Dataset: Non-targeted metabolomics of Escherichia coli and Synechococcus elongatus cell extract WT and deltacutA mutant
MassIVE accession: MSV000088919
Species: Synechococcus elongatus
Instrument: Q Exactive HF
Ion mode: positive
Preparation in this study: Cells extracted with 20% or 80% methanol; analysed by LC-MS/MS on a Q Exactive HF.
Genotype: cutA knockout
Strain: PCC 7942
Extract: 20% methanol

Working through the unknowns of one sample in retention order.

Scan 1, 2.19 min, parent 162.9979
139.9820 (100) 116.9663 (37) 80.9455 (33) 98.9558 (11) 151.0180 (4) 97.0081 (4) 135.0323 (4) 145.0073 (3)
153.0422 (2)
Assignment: Reads as inorganic or metal-containing ion. Estimated probability 0.80.

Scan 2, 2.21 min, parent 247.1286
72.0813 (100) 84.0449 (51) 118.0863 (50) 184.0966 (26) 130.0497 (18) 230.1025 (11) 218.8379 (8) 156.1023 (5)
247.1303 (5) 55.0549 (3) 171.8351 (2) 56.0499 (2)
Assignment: [M+H]+ of C10H18N2O5, probably gamma-glutamylvaline, CC(C)C(NC(=O)CCC(N)C(=O)O)C(=O)O. Likely class: Carboxylic acids and derivatives. Estimated probability 0.71.
Possible structures for C10H18N2O5 [M+H]+ (probability): gamma-glutamylvaline, CC(C)C(NC(=O)CCC(N)C(=O)O)C(=O)O (71%); 2-amino-5-[[(1S)-1-carboxybutyl]amino]-5-oxopentanoic acid, CCCC(NC(=O)CCC(N)C(=O)O)C(=O)O (4%); other (25%)
Assigned peaks: m/z 72.0813 C4H10N+ valine immonium; m/z 84.0449 C4H6NO+; m/z 118.0863 C5H12NO2+; m/z 130.0497 C5H8NO3+; m/z 156.1023 C8H14NO2+ (C2H5NO3 lost); m/z 184.0966 C9H14NO3+ (CH5NO2 lost); m/z 230.1025 C10H16NO5+ (NH3 lost); m/z 247.1303 precursor

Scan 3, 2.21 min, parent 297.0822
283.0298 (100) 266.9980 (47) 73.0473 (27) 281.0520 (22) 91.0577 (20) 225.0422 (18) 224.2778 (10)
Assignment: Reads as iron adduct ion (FeC10H25O4S+). Estimated probability 0.68.

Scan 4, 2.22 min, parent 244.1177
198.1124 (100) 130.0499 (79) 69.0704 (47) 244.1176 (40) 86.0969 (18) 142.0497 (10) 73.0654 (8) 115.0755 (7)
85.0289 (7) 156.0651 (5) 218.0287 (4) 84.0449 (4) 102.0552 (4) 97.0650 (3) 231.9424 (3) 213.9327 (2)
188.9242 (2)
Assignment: Likely formula C11H17NO5 ([M+H]+, ion C11H18NO5+). Likely class: Carboxylic acids and derivatives. Estimated probability 0.73.
Assigned peaks: m/z 69.0704 C5H9+; m/z 73.0654 C4H9O+; m/z 85.0289 C4H5O2+; m/z 86.0969 C5H12N+; m/z 115.0755 C6H11O2+; m/z 130.0499 C5H8NO3+; m/z 142.0497 C6H8NO3+; m/z 156.0651 C7H10NO3+ (C4H8O2 lost); m/z 198.1124 C10H16NO3+ (CH2O2 lost); m/z 244.1176 precursor

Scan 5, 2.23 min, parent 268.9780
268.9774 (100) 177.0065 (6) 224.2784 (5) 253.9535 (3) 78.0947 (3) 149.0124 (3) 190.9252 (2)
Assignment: Reads as siloxane background ion. This scan alone may not settle the call. Estimated probability 0.93.

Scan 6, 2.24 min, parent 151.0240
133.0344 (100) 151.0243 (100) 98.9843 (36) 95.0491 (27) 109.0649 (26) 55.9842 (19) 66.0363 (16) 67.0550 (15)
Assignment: No formula scored well. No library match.

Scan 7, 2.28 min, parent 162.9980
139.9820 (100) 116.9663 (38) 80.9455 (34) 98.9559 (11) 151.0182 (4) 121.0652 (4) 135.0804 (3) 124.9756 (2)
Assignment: Reads as inorganic or metal-containing ion. Estimated probability 0.80.

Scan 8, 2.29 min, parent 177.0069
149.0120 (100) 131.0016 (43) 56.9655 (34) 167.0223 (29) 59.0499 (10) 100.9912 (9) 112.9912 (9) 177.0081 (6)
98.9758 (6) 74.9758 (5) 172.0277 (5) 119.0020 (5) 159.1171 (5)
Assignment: Reads as calcium adduct ion (CaC4H9O5+). Estimated probability 0.97.

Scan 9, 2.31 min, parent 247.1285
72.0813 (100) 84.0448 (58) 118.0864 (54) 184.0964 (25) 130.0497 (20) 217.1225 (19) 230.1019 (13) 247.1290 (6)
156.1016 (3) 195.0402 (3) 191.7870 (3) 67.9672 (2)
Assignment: [M+H]+ of C10H18N2O5, probably gamma-glutamylvaline, CC(C)C(NC(=O)CCC(N)C(=O)O)C(=O)O. Likely class: Carboxylic acids and derivatives. Estimated probability 0.70.
Possible structures for C10H18N2O5 [M+H]+ (probability): gamma-glutamylvaline, CC(C)C(NC(=O)CCC(N)C(=O)O)C(=O)O (70%); 2-amino-5-[[(1S)-1-carboxybutyl]amino]-5-oxopentanoic acid, CCCC(NC(=O)CCC(N)C(=O)O)C(=O)O (4%); other (26%)
Assigned peaks: m/z 72.0813 C4H10N+ valine immonium; m/z 84.0448 C4H6NO+; m/z 118.0864 C5H12NO2+; m/z 130.0497 C5H8NO3+; m/z 184.0964 C9H14NO3+ (CH5NO2 lost); m/z 230.1019 C10H16NO5+ (NH3 lost); m/z 247.1290 precursor

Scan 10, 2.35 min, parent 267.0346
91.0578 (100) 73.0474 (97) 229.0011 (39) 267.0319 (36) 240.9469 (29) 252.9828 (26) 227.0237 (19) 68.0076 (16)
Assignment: Reads as siloxane background ion. This scan alone may not settle the call. Estimated probability 0.93.

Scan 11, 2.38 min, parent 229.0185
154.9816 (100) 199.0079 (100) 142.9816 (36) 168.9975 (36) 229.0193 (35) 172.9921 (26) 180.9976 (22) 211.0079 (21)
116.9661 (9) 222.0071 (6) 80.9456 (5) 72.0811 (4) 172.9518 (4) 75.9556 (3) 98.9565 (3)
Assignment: Mass differences fit H2O to 211.0079, CH2O to 199.0079, C2H4O2 to 168.9975. No formula scored well. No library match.

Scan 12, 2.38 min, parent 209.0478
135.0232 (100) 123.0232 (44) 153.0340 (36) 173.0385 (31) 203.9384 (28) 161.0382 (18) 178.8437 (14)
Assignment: Reads as calcium adduct ion (CaC9H13O3+). Estimated probability 0.57.

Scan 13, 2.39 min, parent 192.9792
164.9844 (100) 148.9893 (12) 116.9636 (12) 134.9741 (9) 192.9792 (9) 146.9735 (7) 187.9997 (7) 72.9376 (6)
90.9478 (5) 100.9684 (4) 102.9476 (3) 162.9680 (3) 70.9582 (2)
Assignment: Reads as inorganic or metal-containing ion. Estimated probability 0.80.

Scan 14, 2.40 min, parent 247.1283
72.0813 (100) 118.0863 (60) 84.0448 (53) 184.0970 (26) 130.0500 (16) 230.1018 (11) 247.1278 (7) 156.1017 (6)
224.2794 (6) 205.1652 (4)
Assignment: [M+H]+ of C10H18N2O5, probably gamma-glutamylvaline, CC(C)C(NC(=O)CCC(N)C(=O)O)C(=O)O. Likely class: Carboxylic acids and derivatives. Estimated probability 0.71.
Possible structures for C10H18N2O5 [M+H]+ (probability): gamma-glutamylvaline, CC(C)C(NC(=O)CCC(N)C(=O)O)C(=O)O (71%); 2-amino-5-[[(1S)-1-carboxybutyl]amino]-5-oxopentanoic acid, CCCC(NC(=O)CCC(N)C(=O)O)C(=O)O (4%); other (25%)
Assigned peaks: m/z 72.0813 C4H10N+ valine immonium; m/z 84.0448 C4H6NO+; m/z 118.0863 C5H12NO2+; m/z 130.0500 C5H8NO3+; m/z 156.1017 C8H14NO2+ (C2H5NO3 lost); m/z 184.0970 C9H14NO3+ (CH5NO2 lost); m/z 230.1018 C10H16NO5+ (NH3 lost); m/z 247.1278 precursor

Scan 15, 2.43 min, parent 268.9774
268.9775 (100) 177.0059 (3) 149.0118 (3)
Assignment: Reads as siloxane background ion. This scan alone may not settle the call. Estimated probability 0.86.

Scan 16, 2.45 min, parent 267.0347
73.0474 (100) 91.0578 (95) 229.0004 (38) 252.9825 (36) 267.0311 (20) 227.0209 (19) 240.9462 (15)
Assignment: Reads as metal adduct ion. This scan alone may not settle the call. Estimated probability 0.79.

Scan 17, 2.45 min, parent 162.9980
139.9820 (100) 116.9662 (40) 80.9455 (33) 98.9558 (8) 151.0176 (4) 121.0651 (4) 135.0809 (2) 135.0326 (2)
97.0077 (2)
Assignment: Reads as inorganic or metal-containing ion. Estimated probability 0.80.

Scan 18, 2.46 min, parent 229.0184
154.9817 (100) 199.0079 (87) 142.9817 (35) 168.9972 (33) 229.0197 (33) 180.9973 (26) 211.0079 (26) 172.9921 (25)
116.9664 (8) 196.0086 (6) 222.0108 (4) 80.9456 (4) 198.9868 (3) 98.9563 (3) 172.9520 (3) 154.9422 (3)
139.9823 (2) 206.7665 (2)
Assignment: Mass differences fit H2O to 211.0079, CH2O to 199.0079, C2H4O2 to 168.9972. No formula scored well. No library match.

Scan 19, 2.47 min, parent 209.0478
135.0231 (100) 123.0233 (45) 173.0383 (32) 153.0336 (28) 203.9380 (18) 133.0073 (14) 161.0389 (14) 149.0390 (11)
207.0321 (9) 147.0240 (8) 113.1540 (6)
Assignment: Reads as calcium adduct ion (CaC9H13O3+). Estimated probability 0.57.

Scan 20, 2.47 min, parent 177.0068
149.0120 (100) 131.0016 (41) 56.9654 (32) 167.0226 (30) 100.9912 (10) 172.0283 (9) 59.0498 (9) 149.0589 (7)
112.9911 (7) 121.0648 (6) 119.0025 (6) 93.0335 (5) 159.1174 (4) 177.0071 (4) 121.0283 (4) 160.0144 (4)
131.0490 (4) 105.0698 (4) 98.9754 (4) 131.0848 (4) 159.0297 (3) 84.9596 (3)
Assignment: Reads as calcium adduct ion (CaC4H9O5+). Estimated probability 0.97.

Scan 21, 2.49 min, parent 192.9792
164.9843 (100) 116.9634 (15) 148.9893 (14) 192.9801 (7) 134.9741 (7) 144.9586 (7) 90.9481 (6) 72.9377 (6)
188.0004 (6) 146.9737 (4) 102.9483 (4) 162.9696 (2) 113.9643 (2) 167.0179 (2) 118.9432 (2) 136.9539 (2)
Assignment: Reads as inorganic or metal-containing ion. Estimated probability 0.80.

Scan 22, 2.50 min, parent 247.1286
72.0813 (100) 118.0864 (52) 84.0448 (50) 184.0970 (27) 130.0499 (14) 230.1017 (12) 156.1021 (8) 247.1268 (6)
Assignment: [M+H]+ of C10H18N2O5, probably gamma-glutamylvaline, CC(C)C(NC(=O)CCC(N)C(=O)O)C(=O)O. Likely class: Carboxylic acids and derivatives. Estimated probability 0.71.
Possible structures for C10H18N2O5 [M+H]+ (probability): gamma-glutamylvaline, CC(C)C(NC(=O)CCC(N)C(=O)O)C(=O)O (71%); 2-amino-5-[[(1S)-1-carboxybutyl]amino]-5-oxopentanoic acid, CCCC(NC(=O)CCC(N)C(=O)O)C(=O)O (4%); other (25%)
Assigned peaks: m/z 72.0813 C4H10N+ valine immonium; m/z 84.0448 C4H6NO+; m/z 118.0864 C5H12NO2+; m/z 130.0499 C5H8NO3+; m/z 156.1021 C8H14NO2+ (C2H5NO3 lost); m/z 184.0970 C9H14NO3+ (CH5NO2 lost); m/z 230.1017 C10H16NO5+ (NH3 lost); m/z 247.1268 precursor
